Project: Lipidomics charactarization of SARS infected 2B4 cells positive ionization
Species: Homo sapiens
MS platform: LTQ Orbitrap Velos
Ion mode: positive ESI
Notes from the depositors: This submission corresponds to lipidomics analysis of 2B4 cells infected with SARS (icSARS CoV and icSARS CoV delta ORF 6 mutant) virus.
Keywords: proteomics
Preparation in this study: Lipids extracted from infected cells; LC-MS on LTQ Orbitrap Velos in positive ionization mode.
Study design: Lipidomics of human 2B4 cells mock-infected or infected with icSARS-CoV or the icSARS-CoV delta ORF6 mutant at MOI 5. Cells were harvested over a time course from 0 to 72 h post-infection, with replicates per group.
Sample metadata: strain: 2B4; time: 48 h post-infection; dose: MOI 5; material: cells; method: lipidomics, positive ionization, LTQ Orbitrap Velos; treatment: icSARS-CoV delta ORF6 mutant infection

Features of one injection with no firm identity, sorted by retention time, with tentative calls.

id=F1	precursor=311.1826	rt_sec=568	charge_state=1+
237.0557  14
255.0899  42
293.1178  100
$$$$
Tentative composition C17H27O5+. A better scan would help confirm this. Much of the strong signal is not assigned to this ion.

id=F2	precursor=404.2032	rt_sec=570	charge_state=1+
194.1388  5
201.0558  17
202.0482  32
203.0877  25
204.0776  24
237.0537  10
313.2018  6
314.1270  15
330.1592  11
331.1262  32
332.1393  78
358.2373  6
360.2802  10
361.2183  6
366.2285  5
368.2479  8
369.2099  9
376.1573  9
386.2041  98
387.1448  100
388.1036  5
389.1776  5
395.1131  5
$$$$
Tentative composition C22H30NO6+. A better scan would help confirm this. Much of the strong signal is not assigned to this ion.

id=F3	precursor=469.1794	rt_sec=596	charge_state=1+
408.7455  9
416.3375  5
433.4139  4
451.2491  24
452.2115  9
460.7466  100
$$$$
Tentative composition C24H30NaO8+. A better scan would help confirm this. Much of the strong signal is not assigned to this ion.

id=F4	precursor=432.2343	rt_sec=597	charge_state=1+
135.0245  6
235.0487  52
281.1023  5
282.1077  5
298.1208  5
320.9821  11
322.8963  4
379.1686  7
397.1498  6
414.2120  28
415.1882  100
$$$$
Tentative composition C24H34NO6+. A better scan would help confirm this. Much of the strong signal is not assigned to this ion.

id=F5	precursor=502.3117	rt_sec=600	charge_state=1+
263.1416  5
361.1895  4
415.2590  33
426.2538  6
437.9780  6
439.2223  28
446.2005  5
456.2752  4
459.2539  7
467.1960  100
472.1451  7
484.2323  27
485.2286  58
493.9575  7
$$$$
Composition C29H44NO6+; not identified further. A better scan would help confirm this. Much of the strong signal is not assigned to this ion.

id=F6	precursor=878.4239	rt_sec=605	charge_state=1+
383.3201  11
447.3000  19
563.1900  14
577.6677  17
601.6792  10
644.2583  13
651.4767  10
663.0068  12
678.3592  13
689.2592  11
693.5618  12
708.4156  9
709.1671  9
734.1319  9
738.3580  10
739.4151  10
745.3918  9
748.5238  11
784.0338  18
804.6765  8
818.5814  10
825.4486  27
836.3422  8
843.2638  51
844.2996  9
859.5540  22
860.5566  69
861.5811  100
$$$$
Tentative composition C48H64NO14+. Another ion of the same compound would help confirm this. Much of the strong signal is not assigned to this ion.

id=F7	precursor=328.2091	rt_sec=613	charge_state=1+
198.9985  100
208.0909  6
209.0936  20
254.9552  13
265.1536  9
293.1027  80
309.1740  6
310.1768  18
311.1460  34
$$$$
Tentative composition C17H30NO5+. Much of the strong signal is not assigned to this ion.

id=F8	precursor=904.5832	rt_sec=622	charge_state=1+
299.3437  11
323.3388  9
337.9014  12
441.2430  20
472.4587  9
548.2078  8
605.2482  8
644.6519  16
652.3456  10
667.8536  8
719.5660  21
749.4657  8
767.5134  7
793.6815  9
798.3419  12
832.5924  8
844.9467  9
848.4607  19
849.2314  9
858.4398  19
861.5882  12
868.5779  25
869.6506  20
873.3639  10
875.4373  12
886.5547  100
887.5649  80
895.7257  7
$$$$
Tentative composition C47H87NO13P+. A better scan would help confirm this.

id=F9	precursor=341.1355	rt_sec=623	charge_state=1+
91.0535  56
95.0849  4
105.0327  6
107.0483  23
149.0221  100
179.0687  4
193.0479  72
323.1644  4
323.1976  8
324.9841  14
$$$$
Tentative composition C20H21O5+. A better scan would help confirm this.
Peak assignments: 91.0535: C7H7+; 95.0849: C7H11+; 105.0327: C7H5O+; 107.0483: C7H7O+; 149.0221: C8H5O3+; 179.0687: C10H11O3+; 193.0479: C10H9O4+

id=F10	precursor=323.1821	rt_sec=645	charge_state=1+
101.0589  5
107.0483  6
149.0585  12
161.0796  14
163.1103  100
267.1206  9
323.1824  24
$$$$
Tentative composition C18H27O5+.
Peak assignments: 101.0589: C5H9O2+; 107.0483: C7H7O+; 149.0585: C9H9O2+; 161.0796: C7H13O4+; 163.1103: C11H15O+; 267.1206: C14H19O5+ (loss of C4H8); 323.1824: C18H27O5+ (precursor)
Chance of each structure for C18H26O5 [M+H]+: CC(C)(C)c1cc(CCC(=O)OCC2(CO)COC2)ccc1O (in silico) (14%); none of these (86%)

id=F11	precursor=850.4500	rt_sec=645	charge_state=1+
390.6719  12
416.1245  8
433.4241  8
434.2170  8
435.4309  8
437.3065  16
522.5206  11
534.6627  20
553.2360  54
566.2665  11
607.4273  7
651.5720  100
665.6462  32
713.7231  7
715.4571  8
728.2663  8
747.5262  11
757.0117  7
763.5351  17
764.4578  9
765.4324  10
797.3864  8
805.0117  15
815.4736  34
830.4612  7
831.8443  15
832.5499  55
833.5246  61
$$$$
Tentative composition C42H69NNaO15+. A better scan would help confirm this. Much of the strong signal is not assigned to this ion.

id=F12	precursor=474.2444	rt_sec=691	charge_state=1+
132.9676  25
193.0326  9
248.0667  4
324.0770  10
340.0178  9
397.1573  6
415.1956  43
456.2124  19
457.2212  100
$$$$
Tentative composition C26H36NO7+.

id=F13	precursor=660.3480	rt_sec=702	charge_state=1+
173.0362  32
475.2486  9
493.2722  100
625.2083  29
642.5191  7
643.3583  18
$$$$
Composition C39H50NO8+; not identified further. Class: Benzene and substituted derivatives. A better scan would help confirm this.
Peak assignments: 493.2722: C37H35N+•

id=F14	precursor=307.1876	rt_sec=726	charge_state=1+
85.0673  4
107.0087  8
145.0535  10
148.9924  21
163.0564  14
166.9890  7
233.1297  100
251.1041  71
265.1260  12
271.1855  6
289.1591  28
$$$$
Composition C18H27O4+; not identified further. A better scan would help confirm this. Much of the strong signal is not assigned to this ion.

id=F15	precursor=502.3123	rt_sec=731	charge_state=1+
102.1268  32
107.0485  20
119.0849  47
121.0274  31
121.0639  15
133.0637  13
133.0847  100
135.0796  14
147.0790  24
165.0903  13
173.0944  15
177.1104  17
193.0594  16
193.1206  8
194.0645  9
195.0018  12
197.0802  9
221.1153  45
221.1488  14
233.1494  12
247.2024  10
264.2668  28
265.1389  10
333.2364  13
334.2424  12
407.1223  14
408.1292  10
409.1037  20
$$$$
Tentative composition C29H44NO6+.
Peak assignments: 102.1268: C6H16N+; 107.0485: C7H7O+; 119.0849: C9H11+; 121.0274: C7H5O2+; 121.0639: C8H9O+; 133.0637: C9H9O+; 135.0796: C9H11O+; 147.0790: C10H11O+; 165.0903: C10H13O2+; 173.0944: C12H13O+; 193.1206: C12H17O2+; 194.0645: C6H12NO6+; 197.0802: C10H13O4+; 221.1153: C13H17O3+; 264.2668: C18H34N+

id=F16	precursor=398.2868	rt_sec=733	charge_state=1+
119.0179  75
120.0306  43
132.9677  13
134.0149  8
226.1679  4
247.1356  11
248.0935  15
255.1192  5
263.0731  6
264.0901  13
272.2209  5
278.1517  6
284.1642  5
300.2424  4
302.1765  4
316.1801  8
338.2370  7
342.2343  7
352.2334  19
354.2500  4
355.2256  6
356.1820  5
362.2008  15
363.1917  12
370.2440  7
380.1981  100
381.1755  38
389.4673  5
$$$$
Tentative composition C22H40NO5+. A better scan would help confirm this. Much of the strong signal is not assigned to this ion.

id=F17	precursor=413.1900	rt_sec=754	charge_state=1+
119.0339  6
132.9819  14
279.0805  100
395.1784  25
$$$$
Tentative composition C22H30NaO6+. A better scan would help confirm this. Much of the strong signal is not assigned to this ion.

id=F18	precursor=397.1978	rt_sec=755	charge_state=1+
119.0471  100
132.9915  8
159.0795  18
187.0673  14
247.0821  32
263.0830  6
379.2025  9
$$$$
Tentative composition C24H29O5+. A better scan would help confirm this. Much of the strong signal is not assigned to this ion.

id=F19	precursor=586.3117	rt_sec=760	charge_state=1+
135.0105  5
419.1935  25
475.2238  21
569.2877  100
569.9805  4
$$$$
Composition C36H44NO6+; not identified further. A better scan would help confirm this.
